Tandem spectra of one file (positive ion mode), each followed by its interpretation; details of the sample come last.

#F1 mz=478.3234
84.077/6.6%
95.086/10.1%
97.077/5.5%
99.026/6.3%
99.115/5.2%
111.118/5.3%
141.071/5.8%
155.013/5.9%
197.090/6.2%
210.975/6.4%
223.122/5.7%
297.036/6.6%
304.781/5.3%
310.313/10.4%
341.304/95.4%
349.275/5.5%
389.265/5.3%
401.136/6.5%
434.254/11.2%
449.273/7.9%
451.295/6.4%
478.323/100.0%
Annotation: Ion formula probably C33H40N3+. A better scan would help confirm this. Some main peaks are unassigned, so the spectrum may be mixed. Elutes at 446 s.

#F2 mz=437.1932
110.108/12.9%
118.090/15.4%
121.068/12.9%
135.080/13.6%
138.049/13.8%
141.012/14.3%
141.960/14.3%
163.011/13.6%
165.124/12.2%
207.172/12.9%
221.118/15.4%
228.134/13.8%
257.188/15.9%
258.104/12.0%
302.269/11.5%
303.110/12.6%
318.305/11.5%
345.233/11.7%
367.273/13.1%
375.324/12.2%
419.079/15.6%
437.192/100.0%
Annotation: Ion formula probably C24H30NaO6+. A better scan would help confirm this. Some main peaks are unassigned, so the spectrum may be mixed. Elutes at 358 s.

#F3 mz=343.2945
56.014/7.7%
82.064/9.8% "C5H8N+"
93.071/10.1% "C7H9+"
105.030/8.1% "C2H5N2O3+"
109.099/9.9%
129.102/8.7% "C6H13N2O+"
151.074/9.6%
158.059/11.5%
165.168/8.7%
183.170/9.9%
185.031/11.5%
191.064/8.7%
198.051/8.4%
198.925/8.4%
208.100/8.7%
222.151/7.9%
240.232/100.0% "C15H30NO+ (C4H9NO2 lost)"
261.111/7.9%
263.203/10.3%
284.150/11.3%
286.285/8.1%
341.252/8.6%
Annotation: Ion formula probably C19H39N2O3+. Likely class: Carboxylic acids and derivatives. Confidence 0.89. Elutes at 327 s.

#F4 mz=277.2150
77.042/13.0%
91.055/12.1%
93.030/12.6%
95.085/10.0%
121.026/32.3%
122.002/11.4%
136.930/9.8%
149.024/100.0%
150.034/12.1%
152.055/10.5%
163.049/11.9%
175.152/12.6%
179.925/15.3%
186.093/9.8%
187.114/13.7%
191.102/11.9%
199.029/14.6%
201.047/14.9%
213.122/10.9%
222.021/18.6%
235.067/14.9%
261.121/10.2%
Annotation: Ion formula probably C18H29O2+. A better scan would help confirm this. Some main peaks are unassigned, so the spectrum may be mixed. Elutes at 413 s.

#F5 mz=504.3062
85.097/7.5%
119.084/8.2%
120.966/11.4%
121.065/10.1% "C8H9O+"
125.082/7.2%
147.077/7.2%
151.074/7.2% "C7H12NaO2+"
159.116/14.1% "C12H15+"
165.090/9.9% "C10H13O2+"
176.993/10.0% "C3H7NaO5P+"
177.112/10.1% "C8H17O4+"
195.003/23.6% "C3H9NaO6P+"
247.204/10.8%
291.228/8.5% "C17H32NaO2+"
341.305/16.0% "C21H41O3+ (C2H7NNaO4P lost)"
359.204/8.4%
381.300/11.2%
443.254/14.3% "C21H41NaO6P+ (C2H7NO lost)"
461.265/100.0% "C21H43NaO7P+ (C2H5N lost)"
461.328/8.8%
462.262/9.2%
504.304/11.4% "C23H48NNaO7P+ (precursor)"
Annotation: Tentatively the lipid LPE 18:0 (C23H48NO7P, [M+Na]+). Confidence 0.52. Elutes at 445 s.

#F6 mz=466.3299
82.064/6.3% "C5H8N+"
84.081/5.6% "C5H10N+"
85.101/5.4% "C6H13+"
98.985/6.0% "H4O4P+"
105.069/8.1% "C8H9+"
111.120/5.4%
121.068/6.0%
133.086/11.9%
153.988/5.5%
155.009/11.9%
177.116/6.7%
240.234/5.5%
257.284/7.0% "C17H37O+"
283.180/8.6%
294.315/100.0% "C20H40N+ (C3H9O6P lost)"
295.318/13.6%
312.329/27.3%
367.167/5.7%
392.289/12.0%
463.296/16.3%
464.302/7.3%
466.333/14.1% "C23H49NO6P+ (precursor)"
Annotation: Tentatively the lipid LPE O-18:1 (C23H48NO6P, [M+H]+). A better scan would help confirm this. Confidence 0.69. Elutes at 456 s.

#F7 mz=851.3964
222.110/12.7%
229.133/12.1%
246.189/12.3%
253.137/11.2%
253.273/15.7%
262.894/10.6%
281.116/15.0%
326.087/11.0%
331.233/10.6%
360.297/11.4%
401.327/11.9% "C23H45O5+"
411.207/11.2%
419.161/11.4%
437.194/100.0%
437.247/10.6%
438.200/29.2%
445.041/11.0% "C20H13O12+"
463.115/16.1%
687.374/14.4%
691.048/10.6%
713.923/14.0%
833.599/11.4%
Annotation: Ion formula probably C48H60NaO12+. A better scan would help confirm this. Confidence 0.73. Elutes at 339 s.

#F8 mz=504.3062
86.101/47.3%
89.059/29.8% "C4H9O2+"
119.090/35.1%
121.064/31.2% "C8H9O+"
135.076/31.7%
165.088/30.2% "C8H14NaO2+"
177.112/29.8% "C8H17O4+"
195.007/57.1%
223.127/29.8%
233.115/29.8%
242.938/35.1%
247.207/51.2% "C17H27O+"
287.154/30.7%
291.239/34.2%
292.228/33.7%
298.209/33.2%
341.303/35.6% "C21H41O3+ (C2H7NNaO4P lost)"
342.309/32.2%
356.282/31.2%
359.204/100.0%
461.264/69.3% "C21H43NaO7P+ (C2H5N lost)"
462.269/46.3%
Annotation: Ion formula probably C23H48NNaO7P+. Likely class: Glycerophospholipids. Confidence 0.57. Elutes at 440 s.

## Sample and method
Organism listed for the study: Pseudomonas aeruginosa group
MS platform: maXis
Study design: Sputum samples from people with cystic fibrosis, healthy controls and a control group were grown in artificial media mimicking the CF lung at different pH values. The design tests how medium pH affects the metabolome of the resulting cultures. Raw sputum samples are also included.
Material: sputum culture in artificial CF medium
Setting: pH 7.5
Health: cystic fibrosis
Dataset: WinCF pH Experiments
